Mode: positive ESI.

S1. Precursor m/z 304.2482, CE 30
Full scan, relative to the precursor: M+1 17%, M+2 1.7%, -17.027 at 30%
moz 69.0707 height 33 label C5H9+ / moz 111.1174 height 100 label C8H15+ / moz 112.1208 height 8 / moz 199.1697 height 6 label C12H23O2+
Annotation: [M+NH4]+ of C16H30O4, probably 2,2,4-Trimethyl-1,3-pentadienol diisobutyrate, CC(C)C(=O)OCC(C)(C)C(OC(=O)C(C)C)C(C)C. Class: Carboxylic acids and derivatives. Confidence 0.87. Retention 47.0 min.
Candidates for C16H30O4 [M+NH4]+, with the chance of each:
  2,2,4-Trimethyl-1,3-pentadienol diisobutyrate, CC(C)C(=O)OCC(C)(C)C(OC(=O)C(C)C)C(C)C 0.87
  (3-butanoyloxy-2,2,4-trimethylpentyl) butanoate, CCCC(=O)OCC(C)(C)C(OC(=O)CCC)C(C)C 0.04
  none of these 0.09

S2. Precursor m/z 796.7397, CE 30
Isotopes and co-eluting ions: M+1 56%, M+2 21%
moz 57.0709 height 73 label C4H9+ / moz 69.0708 height 32 label C5H9+ / moz 71.0862 height 71 label C5H11+ / moz 81.0708 height 82 label C6H9+ / moz 83.0859 height 40 label C6H11+ / moz 85.1022 height 39 label C6H13+ / moz 95.0863 height 63 label C7H11+ / moz 109.1013 height 42 label C8H13+ / moz 238.1263 height 34 / moz 264.8625 height 38 / moz 306.9621 height 35 / moz 335.7946 height 40 / moz 523.4724 height 100 label C33H63O4+ / moz 524.4730 height 60 / moz 551.4985 height 52 / moz 630.2574 height 44 / moz 740.3024 height 41
Annotation: Tentative composition C49H98NO6+. Retention 47.0 min.

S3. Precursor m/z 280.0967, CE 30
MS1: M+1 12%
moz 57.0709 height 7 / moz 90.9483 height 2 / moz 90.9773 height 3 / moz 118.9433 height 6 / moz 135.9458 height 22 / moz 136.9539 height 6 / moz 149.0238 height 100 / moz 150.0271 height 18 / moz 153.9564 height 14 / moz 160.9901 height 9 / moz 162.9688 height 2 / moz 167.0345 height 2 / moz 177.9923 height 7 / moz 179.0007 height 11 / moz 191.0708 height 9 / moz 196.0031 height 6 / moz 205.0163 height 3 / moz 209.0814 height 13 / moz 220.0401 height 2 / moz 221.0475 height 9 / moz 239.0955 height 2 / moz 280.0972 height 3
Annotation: Formula candidates: C17H14NO3+ 0.25. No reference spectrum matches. Retention 47.1 min.

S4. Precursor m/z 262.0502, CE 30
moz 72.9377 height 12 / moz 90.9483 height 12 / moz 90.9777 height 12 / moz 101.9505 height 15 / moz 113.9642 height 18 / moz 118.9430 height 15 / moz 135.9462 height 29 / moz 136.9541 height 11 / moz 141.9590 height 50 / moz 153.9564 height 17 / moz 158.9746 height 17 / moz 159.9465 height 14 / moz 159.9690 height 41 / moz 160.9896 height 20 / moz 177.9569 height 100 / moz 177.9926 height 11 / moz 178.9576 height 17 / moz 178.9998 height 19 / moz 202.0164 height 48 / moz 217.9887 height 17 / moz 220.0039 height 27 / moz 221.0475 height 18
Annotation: Reads as inorganic or metal-containing ion. Confidence 0.80. Retention 47.1 min.

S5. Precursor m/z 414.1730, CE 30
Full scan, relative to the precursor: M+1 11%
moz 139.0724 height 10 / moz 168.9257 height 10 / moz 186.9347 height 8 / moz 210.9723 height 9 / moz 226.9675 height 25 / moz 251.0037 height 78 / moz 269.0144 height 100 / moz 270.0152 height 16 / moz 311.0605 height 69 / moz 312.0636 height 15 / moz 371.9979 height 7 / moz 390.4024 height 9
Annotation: Probably not a sample metabolite as such: iron adduct ion, FeC16H38O6S+. Confidence 0.77. Retention 47.1 min.

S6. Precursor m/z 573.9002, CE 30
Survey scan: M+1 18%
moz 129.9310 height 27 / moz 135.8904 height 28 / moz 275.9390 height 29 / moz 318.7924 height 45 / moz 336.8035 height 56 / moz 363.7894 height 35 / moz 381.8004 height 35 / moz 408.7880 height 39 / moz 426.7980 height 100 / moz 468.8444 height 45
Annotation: Reads as inorganic or metal-containing ion. Confidence 0.80. Retention 47.1 min.

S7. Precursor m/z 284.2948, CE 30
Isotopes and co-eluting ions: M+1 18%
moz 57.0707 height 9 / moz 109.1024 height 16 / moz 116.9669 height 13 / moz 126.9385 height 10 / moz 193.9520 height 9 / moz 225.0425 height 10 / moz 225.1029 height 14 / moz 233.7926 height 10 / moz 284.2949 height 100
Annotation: Tentative composition C18H38NO+. Retention 47.1 min.

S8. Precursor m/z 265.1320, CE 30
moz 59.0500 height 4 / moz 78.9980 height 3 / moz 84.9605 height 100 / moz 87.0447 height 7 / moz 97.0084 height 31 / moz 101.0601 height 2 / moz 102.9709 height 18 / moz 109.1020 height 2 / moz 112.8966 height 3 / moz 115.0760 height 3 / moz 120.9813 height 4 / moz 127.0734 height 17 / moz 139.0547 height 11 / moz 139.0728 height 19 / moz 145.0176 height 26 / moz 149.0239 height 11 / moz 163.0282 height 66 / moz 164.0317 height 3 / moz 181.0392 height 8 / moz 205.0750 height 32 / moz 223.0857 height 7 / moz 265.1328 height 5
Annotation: Formula: undetermined. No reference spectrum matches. The spectrum may be mixed. Retention 47.2 min.

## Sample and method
Study organism: Reticulitermes speratus
Acquired on: Q Exactive
Sample metadata: tissue: Primary king midgut content; isolate: PKMC_MT552; sex: male; organism: Reticulitermes speratus
Accession: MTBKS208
